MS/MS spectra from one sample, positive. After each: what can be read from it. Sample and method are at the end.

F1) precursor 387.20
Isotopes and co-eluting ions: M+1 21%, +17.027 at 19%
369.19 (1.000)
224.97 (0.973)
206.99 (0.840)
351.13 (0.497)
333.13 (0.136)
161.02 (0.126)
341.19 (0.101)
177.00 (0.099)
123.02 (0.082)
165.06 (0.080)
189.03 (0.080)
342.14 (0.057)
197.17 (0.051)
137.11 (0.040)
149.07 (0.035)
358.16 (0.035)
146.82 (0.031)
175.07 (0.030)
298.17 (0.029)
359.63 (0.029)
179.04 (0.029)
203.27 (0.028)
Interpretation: Tentative composition C19H31O8+. This spectrum alone may not be enough to confirm it. Retention 39.1 min. CE 35.

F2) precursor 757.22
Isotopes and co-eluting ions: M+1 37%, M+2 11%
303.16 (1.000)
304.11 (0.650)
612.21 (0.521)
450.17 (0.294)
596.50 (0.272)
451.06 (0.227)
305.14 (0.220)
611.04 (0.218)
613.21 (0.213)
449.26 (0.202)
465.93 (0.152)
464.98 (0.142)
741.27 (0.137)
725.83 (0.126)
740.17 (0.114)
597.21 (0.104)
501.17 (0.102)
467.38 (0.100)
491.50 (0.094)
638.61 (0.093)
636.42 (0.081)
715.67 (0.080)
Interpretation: Tentative composition C33H41O20+. This spectrum alone may not be enough to confirm it. Estimated probability 0.57. Retention 39.4 min. CE 35.

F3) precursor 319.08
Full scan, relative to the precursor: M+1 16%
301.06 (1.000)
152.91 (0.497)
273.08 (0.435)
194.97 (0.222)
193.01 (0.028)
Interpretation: Tentative composition C16H15O7+. This spectrum alone may not be enough to confirm it. Retention 38.9 min. CE 35.

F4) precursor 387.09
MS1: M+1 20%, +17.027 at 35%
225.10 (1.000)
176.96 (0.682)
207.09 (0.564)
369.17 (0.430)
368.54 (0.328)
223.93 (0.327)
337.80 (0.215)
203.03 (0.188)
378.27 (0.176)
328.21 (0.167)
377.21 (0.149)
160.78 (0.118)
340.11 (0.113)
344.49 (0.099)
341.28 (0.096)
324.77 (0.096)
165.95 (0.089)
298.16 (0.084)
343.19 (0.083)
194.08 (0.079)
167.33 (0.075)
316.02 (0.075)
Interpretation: Tentative composition C16H19O11+. This spectrum alone may not be enough to confirm it. Retention 38.7 min. CE 35.

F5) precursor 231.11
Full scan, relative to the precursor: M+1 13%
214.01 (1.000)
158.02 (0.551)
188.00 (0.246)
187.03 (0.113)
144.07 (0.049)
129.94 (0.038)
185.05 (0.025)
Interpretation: Tentative composition C13H15N2O2+. This spectrum alone may not be enough to confirm it. Retention 39.0 min. CE 35.

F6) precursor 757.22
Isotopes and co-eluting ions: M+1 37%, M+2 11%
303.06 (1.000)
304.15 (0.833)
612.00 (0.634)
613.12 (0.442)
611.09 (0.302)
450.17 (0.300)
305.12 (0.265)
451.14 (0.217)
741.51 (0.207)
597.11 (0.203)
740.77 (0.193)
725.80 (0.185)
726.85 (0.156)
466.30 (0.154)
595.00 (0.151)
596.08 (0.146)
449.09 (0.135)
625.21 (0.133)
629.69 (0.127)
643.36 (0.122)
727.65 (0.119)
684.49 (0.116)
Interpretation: Tentative composition C33H41O20+. This spectrum alone may not be enough to confirm it. Estimated probability 0.69. Retention 39.4 min. CE 35.

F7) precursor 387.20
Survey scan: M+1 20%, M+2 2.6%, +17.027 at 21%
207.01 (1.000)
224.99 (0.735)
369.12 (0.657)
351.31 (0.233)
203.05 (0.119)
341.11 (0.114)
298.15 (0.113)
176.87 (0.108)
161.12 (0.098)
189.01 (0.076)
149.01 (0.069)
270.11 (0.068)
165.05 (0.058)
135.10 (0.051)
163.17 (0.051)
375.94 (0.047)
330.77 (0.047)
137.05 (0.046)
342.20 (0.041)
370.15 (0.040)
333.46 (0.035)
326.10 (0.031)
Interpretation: Tentative composition C19H31O8+. This spectrum alone may not be enough to confirm it. Retention 39.2 min. CE 35.

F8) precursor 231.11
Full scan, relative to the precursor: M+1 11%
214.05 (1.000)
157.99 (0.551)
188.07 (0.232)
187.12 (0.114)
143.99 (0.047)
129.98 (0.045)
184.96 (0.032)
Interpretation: Tentative composition C13H15N2O2+. This spectrum alone may not be enough to confirm it. Retention 39.0 min. CE 35.

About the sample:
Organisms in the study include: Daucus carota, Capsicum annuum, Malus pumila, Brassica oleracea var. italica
Instrument: LTQ-FT (Thermo Fisher Scientific)
Run details: organism: Citrus unshiu; tissue: peeled fruit; isolate: KDRI2022_SE62_KP010
Data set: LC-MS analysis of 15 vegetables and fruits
